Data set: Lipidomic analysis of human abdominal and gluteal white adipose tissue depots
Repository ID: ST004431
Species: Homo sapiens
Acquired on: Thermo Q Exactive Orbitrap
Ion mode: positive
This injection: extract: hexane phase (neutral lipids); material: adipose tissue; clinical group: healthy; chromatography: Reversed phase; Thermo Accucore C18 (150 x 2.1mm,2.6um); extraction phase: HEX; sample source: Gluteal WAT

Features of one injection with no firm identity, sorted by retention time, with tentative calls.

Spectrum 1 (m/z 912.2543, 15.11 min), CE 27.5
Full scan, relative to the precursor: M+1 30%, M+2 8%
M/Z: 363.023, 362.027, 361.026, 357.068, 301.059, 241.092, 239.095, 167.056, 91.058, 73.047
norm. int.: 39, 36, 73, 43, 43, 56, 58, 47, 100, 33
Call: No annotation.

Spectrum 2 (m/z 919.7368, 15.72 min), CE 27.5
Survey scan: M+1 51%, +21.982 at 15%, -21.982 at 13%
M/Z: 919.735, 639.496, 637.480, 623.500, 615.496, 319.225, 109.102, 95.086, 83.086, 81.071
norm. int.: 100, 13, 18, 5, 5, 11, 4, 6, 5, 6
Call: Ion formula probably C57H100NaO7+. Likely class: Glycerolipids. (p = 0.88)

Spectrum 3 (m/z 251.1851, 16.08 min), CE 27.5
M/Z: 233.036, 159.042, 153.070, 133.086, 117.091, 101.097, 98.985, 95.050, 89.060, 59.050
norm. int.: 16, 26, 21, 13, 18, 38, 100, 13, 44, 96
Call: Ion C12H27O5+, likely [M+H]+ of C12H26O5; structure open. Likely class: Organooxygen compounds. (p = 0.95) The spectrum may be mixed.
Ranked candidates for C12H26O5 [M+H]+: Tetrapropylene glycol, CC(O)COC(C)COC(C)COC(C)CO 31% | 1-[2-[2-(2-hydroxypropoxy)propoxy]propoxy]propan-2-ol, CC(O)COCC(C)OCC(C)OCC(C)O 6% | 3-[3-[3-(3-hydroxypropoxy)propoxy]propoxy]propan-1-ol, OCCCOCCCOCCCOCCCO 5% | CC(O)COC(C)COCC(C)OCC(C)O 3% | none of these 55%

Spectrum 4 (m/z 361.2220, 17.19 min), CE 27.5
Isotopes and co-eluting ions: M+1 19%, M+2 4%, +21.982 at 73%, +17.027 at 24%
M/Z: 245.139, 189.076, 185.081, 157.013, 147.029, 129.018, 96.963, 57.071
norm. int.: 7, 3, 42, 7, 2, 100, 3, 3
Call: Likely Tributyl citrate, CCCCOC(=O)CC(O)(CC(=O)OCCCC)C(=O)OCCCC (C18H32O7, [M+H]+). Likely class: Carboxylic acids and derivatives. (p = 0.83).
Ranked candidates for C18H32O7 [M+H]+: Tributyl citrate, CCCCOC(=O)CC(O)(CC(=O)OCCCC)C(=O)OCCCC 83% | tris(2-methylpropyl) 2-hydroxypropane-1,2,3-tricarboxylate, CC(C)COC(=O)CC(O)(CC(=O)OCC(C)C)C(=O)OCC(C)C 5% | none of these 12%

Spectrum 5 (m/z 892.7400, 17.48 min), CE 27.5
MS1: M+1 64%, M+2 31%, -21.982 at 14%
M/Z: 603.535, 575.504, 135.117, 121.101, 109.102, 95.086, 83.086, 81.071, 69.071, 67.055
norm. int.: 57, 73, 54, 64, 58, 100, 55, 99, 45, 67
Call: Ion formula probably C57H98NO6+.

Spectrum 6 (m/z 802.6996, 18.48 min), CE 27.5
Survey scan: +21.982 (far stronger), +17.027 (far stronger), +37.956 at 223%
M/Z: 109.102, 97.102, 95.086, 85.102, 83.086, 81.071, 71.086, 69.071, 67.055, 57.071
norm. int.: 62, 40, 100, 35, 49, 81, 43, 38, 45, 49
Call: Fragments with one fitting formula: 109.102 C8H13+, 95.086 C7H11+, 83.086 C6H11+, 81.071 C6H9+, 67.055 C5H7+.

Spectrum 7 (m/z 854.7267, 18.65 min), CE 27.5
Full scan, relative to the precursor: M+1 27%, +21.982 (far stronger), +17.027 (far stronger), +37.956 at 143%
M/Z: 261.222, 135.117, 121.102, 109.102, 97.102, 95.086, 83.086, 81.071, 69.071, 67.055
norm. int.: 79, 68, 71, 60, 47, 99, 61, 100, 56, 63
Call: Ion C54H96NO6+, likely [M+NH4]+ of C54H92O6; structure open. Likely class: Glycerolipids. A better scan would help confirm this. (p = 0.91)

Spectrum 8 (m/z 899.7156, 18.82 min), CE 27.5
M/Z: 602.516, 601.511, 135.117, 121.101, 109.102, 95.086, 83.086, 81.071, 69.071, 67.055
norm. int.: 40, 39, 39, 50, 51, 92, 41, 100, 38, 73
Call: Fragments with one fitting formula: 109.102 C8H13+, 95.086 C7H11+, 83.086 C6H11+, 81.071 C6H9+, 67.055 C5H7+. The spectrum may be mixed.

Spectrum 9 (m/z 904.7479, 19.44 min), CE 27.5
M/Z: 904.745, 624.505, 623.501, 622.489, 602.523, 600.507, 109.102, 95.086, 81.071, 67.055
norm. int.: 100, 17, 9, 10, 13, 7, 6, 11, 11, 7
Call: Composition C57H100NaO6+; not identified further. Likely class: Glycerolipids. What was isolated is the M+1 isotope of that ion. (p = 0.94)

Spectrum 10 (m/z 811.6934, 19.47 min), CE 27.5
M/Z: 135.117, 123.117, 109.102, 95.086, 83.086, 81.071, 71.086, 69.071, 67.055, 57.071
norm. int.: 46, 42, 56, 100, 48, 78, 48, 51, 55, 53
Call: Fragments with one fitting formula: 109.102 C8H13+, 95.086 C7H11+, 81.071 C6H9+, 67.055 C5H7+, 57.071 C4H9+.

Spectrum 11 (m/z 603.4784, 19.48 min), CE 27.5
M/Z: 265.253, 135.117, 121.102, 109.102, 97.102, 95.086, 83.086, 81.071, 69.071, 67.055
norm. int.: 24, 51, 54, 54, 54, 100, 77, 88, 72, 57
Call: Fragments with one fitting formula: 95.086 C7H11+, 83.086 C6H11+, 81.071 C6H9+, 69.071 C5H9+, 67.055 C5H7+. Candidate ion formulas, none certain: C41H63O3+, score 0.76. The spectrum may be mixed.

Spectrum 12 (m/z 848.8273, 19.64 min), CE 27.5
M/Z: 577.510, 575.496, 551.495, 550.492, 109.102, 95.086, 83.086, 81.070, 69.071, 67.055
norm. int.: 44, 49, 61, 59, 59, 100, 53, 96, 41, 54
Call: Fragments with one fitting formula: 109.102 C8H13+, 95.086 C7H11+, 83.086 C6H11+, 81.070 C6H9+, 67.055 C5H7+. The spectrum may be mixed.

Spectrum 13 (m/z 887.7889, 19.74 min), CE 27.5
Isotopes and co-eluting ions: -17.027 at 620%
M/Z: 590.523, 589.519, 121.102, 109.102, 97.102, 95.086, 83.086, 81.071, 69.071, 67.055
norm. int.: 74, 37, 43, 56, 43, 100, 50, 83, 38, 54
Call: Ion formula probably C56H104NO6+.

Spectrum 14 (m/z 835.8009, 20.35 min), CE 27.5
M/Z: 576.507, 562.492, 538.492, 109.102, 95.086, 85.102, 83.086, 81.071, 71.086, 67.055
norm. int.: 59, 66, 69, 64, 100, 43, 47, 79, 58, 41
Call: Fragments with one fitting formula: 109.102 C8H13+, 95.086 C7H11+, 83.086 C6H11+, 81.071 C6H9+, 71.086 C5H11+. The spectrum may be mixed.

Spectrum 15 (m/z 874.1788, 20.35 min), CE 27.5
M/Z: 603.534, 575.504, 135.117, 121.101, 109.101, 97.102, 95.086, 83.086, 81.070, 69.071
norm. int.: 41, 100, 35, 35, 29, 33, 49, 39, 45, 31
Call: Fragments with one fitting formula: 97.102 C7H13+, 95.086 C7H11+, 83.086 C6H11+, 81.070 C6H9+, 69.071 C5H9+. The spectrum may be mixed.
